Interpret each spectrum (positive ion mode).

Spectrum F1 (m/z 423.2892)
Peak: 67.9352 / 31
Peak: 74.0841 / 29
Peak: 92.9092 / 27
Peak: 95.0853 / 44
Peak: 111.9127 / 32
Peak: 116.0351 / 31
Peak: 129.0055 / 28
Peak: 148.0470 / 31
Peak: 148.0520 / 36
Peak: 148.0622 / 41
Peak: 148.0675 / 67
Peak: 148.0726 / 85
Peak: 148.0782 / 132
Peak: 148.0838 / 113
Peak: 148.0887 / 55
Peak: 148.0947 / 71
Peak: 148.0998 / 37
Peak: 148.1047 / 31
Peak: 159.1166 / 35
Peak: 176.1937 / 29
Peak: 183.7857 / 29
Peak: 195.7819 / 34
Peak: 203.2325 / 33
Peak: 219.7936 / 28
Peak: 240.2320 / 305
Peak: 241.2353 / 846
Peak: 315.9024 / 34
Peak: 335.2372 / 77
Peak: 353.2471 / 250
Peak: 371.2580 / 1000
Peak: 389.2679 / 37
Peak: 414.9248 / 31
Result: Composition C20H43N2O5S+; not identified further. A better scan would help confirm this. Observed at 800 s.

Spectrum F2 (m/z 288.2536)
Peak: 57.0698 / 54 C4H9+
Peak: 71.0854 / 17 C5H11+
Peak: 74.0599 / 87 C3H8NO+
Peak: 88.0755 / 288 C4H10NO+
Peak: 102.0548 / 25 C4H8NO2+ (loss of C12H26O)
Peak: 120.0653 / 31 C4H10NO3+ (loss of C12H24)
Peak: 148.0578 / 15
Peak: 148.0632 / 21
Peak: 148.0688 / 32
Peak: 148.0742 / 32
Peak: 148.0802 / 49
Peak: 148.0861 / 42
Peak: 148.0910 / 23
Peak: 148.0972 / 19
Peak: 148.1025 / 10
Peak: 236.9500 / 94
Peak: 242.2475 / 203 C15H32NO+ (loss of CH2O2)
Peak: 264.9450 / 163
Peak: 270.2426 / 34 C16H32NO2+ (loss of H2O)
Peak: 288.2530 / 1000 C16H34NO3+ (precursor)
Result: Likely CCCCCCCCCCCCCNC(CO)C(=O)O or a close isomer (C16H33NO3, [M+H]+). Class: Carboxylic acids and derivatives. Observed at 791 s.
Candidates for C16H33NO3 [M+H]+, with the chance of each: 2-[dodecyl(2-hydroxyethyl)amino]acetic acid, CCCCCCCCCCCCN(CCO)CC(=O)O (30%); CCCCCCCCCCCCCNC(CO)C(=O)O (11%); 2-(dodecylamino)-4-hydroxybutanoic acid, CCCCCCCCCCCCNC(CCO)C(=O)O (3%); not listed (56%)

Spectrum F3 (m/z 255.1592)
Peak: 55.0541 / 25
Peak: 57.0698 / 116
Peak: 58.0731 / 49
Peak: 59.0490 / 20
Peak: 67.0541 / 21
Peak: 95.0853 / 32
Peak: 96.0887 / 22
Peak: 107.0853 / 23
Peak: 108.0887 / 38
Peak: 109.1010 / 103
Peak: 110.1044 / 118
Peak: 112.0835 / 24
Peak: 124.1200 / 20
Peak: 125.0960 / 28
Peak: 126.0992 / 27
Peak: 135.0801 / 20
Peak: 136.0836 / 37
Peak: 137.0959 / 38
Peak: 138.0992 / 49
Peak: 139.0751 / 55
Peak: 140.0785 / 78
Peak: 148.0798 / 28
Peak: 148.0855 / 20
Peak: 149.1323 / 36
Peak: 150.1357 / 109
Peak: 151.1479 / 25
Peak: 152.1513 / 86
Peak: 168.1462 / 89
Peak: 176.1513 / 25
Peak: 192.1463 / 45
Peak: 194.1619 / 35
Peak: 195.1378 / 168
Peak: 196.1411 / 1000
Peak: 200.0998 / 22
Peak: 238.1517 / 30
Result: Ion formula probably C14H23O4+. Some main peaks are unassigned, so the spectrum may be mixed. Observed at 774 s.

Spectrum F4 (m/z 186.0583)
Peak: 58.0651 / 11
Peak: 59.9404 / 20
Peak: 67.0416 / 12
Peak: 92.0493 / 17
Peak: 93.0571 / 304 C6H7N+•
Peak: 100.9670 / 17
Peak: 106.0650 / 516 C7H8N+ (loss of CH4O2S)
Peak: 117.9695 / 11
Peak: 118.9774 / 12
Peak: 148.0615 / 14
Peak: 148.0659 / 22
Peak: 148.0713 / 19
Peak: 148.0764 / 35
Peak: 148.0819 / 41
Peak: 148.0872 / 27
Peak: 148.0922 / 18
Peak: 148.0972 / 17
Peak: 148.1026 / 13
Peak: 150.0369 / 11
Peak: 168.0474 / 111 C8H10NOS+ (loss of H2O)
Peak: 186.0580 / 1000 C8H12NO2S+ (precursor)
Result: Ion C8H12NO2S+, likely [M+H]+ of C8H11NO2S; structure open. Observed at 745 s.

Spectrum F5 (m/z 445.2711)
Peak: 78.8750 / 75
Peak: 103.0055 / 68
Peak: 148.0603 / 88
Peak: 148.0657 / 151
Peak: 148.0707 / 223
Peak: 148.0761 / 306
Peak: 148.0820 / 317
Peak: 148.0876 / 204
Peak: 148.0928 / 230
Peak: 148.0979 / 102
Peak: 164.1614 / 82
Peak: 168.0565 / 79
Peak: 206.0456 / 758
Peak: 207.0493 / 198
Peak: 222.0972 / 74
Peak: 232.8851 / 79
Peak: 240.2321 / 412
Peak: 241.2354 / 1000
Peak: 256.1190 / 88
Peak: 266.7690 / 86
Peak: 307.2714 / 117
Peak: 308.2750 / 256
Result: Composition C20H42N2NaO5S+; not identified further. A better scan would help confirm this. Observed at 791 s.

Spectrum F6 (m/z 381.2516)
Peak: 105.0333 / 110 C7H5O+
Peak: 135.9713 / 27
Peak: 142.0264 / 49 C4H9KNO2+
Peak: 196.2269 / 27
Peak: 200.9328 / 27
Peak: 218.2170 / 29
Peak: 240.2318 / 37 C15H30NO+ (loss of C4H8KNO2)
Peak: 272.9673 / 32
Peak: 323.2456 / 146 C17H36KN2O+ (loss of C2H2O2)
Peak: 336.7133 / 28
Peak: 347.2371 / 28
Peak: 381.2513 / 1000 C19H38KN2O3+ (precursor)
Result: Likely Lauramidopropyl betaine, CCCCCCCCCCCC(=O)NCCC[N+](C)(C)CC(=O)[O-] or a close isomer (C19H38N2O3, [M+K]+). Another ion of the same compound would help confirm this. Observed at 785 s.

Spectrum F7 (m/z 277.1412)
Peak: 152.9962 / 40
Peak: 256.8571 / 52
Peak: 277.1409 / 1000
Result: Composition C14H22NaO4+; not identified further. Another ion of the same compound would help confirm this. Observed at 777 s.

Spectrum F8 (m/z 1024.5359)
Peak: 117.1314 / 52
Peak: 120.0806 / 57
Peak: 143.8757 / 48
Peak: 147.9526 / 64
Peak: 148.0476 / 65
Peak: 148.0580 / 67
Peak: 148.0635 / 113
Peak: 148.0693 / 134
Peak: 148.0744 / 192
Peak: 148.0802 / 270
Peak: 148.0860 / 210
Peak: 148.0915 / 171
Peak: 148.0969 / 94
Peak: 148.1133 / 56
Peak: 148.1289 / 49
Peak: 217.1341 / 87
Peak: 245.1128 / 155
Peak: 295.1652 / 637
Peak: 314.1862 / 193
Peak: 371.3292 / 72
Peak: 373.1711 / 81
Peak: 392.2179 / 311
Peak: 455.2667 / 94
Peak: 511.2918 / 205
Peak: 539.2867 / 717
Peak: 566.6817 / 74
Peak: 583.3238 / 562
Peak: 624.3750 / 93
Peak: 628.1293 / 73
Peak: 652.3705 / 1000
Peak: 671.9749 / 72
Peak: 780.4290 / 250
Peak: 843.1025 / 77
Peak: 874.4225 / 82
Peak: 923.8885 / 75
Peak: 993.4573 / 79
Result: By mass alone: 120.0806 C8H10N+. Observed at 783 s.

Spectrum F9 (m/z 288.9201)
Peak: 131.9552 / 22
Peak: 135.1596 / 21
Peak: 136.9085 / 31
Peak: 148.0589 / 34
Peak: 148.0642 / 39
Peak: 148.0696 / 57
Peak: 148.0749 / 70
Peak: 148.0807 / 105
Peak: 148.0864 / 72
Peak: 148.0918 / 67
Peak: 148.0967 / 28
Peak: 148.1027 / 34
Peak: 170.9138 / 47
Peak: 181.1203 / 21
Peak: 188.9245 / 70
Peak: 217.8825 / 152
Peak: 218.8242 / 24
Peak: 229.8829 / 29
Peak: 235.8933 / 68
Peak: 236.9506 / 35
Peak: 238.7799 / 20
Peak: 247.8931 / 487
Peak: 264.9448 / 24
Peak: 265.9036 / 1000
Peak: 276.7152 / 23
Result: Likely inorganic or metal-containing ion. Observed at 746 s.

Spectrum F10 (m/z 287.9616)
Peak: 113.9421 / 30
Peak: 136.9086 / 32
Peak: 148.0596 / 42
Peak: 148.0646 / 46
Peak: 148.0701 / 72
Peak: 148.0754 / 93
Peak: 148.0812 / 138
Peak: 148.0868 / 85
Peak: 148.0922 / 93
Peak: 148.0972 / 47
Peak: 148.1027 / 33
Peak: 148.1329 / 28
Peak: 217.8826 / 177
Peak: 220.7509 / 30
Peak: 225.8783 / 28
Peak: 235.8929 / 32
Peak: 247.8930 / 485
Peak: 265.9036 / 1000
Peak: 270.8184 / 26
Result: Likely inorganic or metal-containing ion. Observed at 769 s.

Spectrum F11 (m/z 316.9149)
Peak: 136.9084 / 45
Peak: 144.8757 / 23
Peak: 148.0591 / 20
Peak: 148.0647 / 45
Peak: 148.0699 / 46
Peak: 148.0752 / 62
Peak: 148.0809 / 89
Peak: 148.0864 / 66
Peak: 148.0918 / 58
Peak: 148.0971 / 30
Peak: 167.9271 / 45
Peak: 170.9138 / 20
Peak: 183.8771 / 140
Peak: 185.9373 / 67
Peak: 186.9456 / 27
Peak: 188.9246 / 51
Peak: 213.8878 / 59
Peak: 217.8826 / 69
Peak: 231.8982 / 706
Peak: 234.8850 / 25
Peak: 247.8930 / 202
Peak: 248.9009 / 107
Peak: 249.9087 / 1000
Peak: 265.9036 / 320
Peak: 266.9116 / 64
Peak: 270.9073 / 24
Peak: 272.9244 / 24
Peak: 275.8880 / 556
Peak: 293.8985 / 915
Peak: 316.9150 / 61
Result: Likely inorganic or metal-containing ion. Observed at 758 s.

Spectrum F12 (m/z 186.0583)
Peak: 59.9404 / 20
Peak: 62.9290 / 10
Peak: 75.9642 / 13
Peak: 92.0493 / 10
Peak: 93.0572 / 296 C6H7N+•
Peak: 100.9670 / 18
Peak: 106.0650 / 471 C7H8N+ (loss of CH4O2S)
Peak: 116.9718 / 13
Peak: 118.9774 / 21
Peak: 119.0949 / 10
Peak: 121.9661 / 24
Peak: 121.9848 / 11
Peak: 127.8710 / 10
Peak: 148.0575 / 12
Peak: 148.0630 / 15
Peak: 148.0683 / 20
Peak: 148.0737 / 28
Peak: 148.0793 / 45
Peak: 148.0851 / 39
Peak: 148.0905 / 29
Peak: 148.0956 / 16
Peak: 148.1015 / 11
Peak: 148.1066 / 15
Peak: 149.1559 / 11
Peak: 168.0473 / 85 C8H10NOS+ (loss of H2O)
Peak: 186.0580 / 1000 C8H12NO2S+ (precursor)
Result: Ion C8H12NO2S+, likely [M+H]+ of C8H11NO2S; structure open. Class: Pyridines and derivatives. A better scan would help confirm this. Observed at 774 s.

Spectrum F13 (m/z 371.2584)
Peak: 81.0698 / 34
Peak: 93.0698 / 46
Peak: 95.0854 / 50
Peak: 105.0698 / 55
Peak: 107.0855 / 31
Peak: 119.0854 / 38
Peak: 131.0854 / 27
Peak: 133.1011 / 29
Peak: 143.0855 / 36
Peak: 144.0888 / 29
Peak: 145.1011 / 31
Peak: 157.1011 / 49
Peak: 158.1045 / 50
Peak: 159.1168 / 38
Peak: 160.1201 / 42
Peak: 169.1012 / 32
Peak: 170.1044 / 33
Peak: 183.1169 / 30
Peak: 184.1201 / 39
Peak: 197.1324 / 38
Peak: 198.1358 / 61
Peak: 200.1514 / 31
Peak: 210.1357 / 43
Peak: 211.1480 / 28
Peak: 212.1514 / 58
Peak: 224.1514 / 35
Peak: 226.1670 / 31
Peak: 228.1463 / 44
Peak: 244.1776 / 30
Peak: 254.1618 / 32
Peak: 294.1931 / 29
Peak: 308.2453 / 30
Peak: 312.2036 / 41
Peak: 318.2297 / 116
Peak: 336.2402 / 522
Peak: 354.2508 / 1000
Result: Composition C24H35O3+; not identified further. A better scan would help confirm this. Some main peaks are unassigned, so the spectrum may be mixed. Observed at 753 s.

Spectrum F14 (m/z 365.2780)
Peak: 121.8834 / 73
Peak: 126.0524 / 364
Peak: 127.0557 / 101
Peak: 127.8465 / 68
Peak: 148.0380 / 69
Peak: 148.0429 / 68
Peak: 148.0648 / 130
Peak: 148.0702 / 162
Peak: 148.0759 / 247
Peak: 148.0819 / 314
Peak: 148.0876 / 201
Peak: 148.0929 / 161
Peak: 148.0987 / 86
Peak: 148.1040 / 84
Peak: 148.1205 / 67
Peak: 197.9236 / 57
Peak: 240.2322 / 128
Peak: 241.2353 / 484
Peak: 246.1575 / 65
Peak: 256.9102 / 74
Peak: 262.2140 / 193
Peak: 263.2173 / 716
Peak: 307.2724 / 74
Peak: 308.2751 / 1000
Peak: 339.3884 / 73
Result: Composition C19H38N2NaO3+; not identified further. A better scan would help confirm this. Some main peaks are unassigned, so the spectrum may be mixed. Observed at 784 s.

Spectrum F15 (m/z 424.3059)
Peak: 95.0854 / 33
Peak: 143.0854 / 58 C11H11+
Peak: 145.1011 / 54 C11H13+
Peak: 155.0854 / 22
Peak: 157.1011 / 56 C12H13+
Peak: 159.1167 / 21
Peak: 169.1011 / 39
Peak: 171.1167 / 27
Peak: 183.1167 / 42 C14H15+
Peak: 185.1324 / 31
Peak: 196.1246 / 22
Peak: 197.1324 / 32
Peak: 199.1480 / 26
Peak: 209.1323 / 62 C16H17+
Peak: 211.1480 / 25
Peak: 223.1480 / 22
Peak: 225.1636 / 39
Peak: 227.1428 / 54 C16H19O+ (loss of C8H23NO4)
Peak: 235.1479 / 82
Peak: 245.1534 / 100
Peak: 253.1585 / 85
Peak: 271.1690 / 186
Peak: 285.1847 / 35
Peak: 297.1847 / 55
Peak: 311.2002 / 31
Peak: 317.2261 / 128
Peak: 335.2366 / 386 C24H31O+ (loss of H11NO4)
Peak: 353.2472 / 1000 C24H33O2+ (loss of H9NO3)
Peak: 371.2579 / 393 C24H35O3+ (loss of 2 H2O + NH3)
Peak: 389.2684 / 400 C24H37O4+ (loss of H2O + NH3)
Peak: 424.3055 / 34 C24H42NO5+ (precursor)
Result: [M+NH4]+ of C24H38O5; best candidate, uncertain: 7-Ketodeoxycholic acid, CC(CCC(=O)O)C1CCC2C3C(=O)CC4CC(O)CCC4(C)C3CC(O)C12C. Class: Steroids and steroid derivatives. Observed at 752 s.
Candidates for C24H38O5 [M+NH4]+, with the chance of each: 7-Ketodeoxycholic acid, CC(CCC(=O)O)C1CCC2C3C(=O)CC4CC(O)CCC4(C)C3CC(O)C12C (66%); not listed (34%)

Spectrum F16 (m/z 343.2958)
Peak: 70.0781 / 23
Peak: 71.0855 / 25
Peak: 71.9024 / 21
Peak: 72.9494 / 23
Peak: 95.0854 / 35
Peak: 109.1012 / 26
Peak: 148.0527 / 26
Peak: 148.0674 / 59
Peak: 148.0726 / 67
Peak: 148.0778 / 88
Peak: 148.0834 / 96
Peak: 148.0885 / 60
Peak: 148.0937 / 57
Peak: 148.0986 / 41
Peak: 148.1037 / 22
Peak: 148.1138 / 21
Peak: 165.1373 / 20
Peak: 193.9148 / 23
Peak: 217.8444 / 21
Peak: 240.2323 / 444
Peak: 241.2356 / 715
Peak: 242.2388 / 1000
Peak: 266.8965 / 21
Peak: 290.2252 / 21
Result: Composition C19H39N2O3+; not identified further. Some main peaks are unassigned, so the spectrum may be mixed. Observed at 787 s.

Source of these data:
Organism or sample type: Escherichia coli
MS platform: Orbitrap Fusion Lumos
Preparation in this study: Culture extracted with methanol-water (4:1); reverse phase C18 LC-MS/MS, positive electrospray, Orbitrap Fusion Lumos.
Material: bacterial culture
Method: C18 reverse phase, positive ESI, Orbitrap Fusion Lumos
Extract: methanol-water (4:1)
Treatment: untreated
Bile acid set: unconjugated (CD)
Genotype: expressing Bifidobacterium bile salt hydrolase
Strain: BL21(DE3)
Project: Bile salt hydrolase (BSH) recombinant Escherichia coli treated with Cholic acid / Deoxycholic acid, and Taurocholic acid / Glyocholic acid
